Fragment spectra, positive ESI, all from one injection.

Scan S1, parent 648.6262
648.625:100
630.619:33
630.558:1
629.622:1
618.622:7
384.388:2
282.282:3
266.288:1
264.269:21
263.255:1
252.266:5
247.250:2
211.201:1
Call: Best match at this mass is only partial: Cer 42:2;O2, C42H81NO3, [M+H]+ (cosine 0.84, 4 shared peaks). Tentative formulas, best first: C42H82NO3+ (44% of fragment height). The first would be C42H81NO3 as [M+H]+. Assuming C42H82NO3+: assigned ions: 630.619 C42H80NO2+, 264.269 C18H34N+. It comes off at 8.3 min.

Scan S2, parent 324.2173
324.217:100 = precursor
307.213:3
279.157:48 = C16H23O4+ (loss of C2H7N)
265.040:1
227.190:4
222.912:2
222.798:2
205.083:22
149.049:2
149.022:60 = C8H5O3+ (loss of C10H25NO)
Call: Best ion formula, uncertain: C18H30NO4+. This scan alone may not settle the call. It comes off at 8.6 min.

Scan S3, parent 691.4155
691.420:36 = precursor
413.266:100
301.140:27 = C16H22NaO4+
Call: Best ion formula, uncertain: C40H60NaO8+. This scan alone may not settle the call. It comes off at 8.6 min.

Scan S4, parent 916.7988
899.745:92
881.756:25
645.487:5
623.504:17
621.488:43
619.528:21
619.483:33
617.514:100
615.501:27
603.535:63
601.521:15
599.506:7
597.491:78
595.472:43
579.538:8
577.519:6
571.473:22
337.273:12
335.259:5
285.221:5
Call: The ion is C57H106NO7+. It comes off at 9.7 min.

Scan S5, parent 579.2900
579.294:21 = precursor
301.140:100 = C16H22NaO4+
300.199:3
Call: The ion is C32H44NaO8+. This scan alone may not settle the call. It comes off at 11.1 min.

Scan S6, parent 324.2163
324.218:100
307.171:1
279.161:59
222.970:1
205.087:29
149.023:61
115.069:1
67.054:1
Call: Best ion formula, uncertain: C18H30NO4+. This scan alone may not settle the call. It comes off at 11.3 min.

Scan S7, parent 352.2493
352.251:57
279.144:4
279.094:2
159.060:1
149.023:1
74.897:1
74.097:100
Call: Tentative formulas, best first: C20H34NO4+ (77% of fragment height). Low-mass fragments fit 74.097 C4H12N+. It comes off at 11.6 min.

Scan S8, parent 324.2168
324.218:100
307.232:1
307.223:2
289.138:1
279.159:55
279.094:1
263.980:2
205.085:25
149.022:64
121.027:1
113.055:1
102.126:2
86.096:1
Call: The ion is C18H30NO4+. This scan alone may not settle the call. It comes off at 11.7 min.

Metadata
Run details: run type: pooled QC
Data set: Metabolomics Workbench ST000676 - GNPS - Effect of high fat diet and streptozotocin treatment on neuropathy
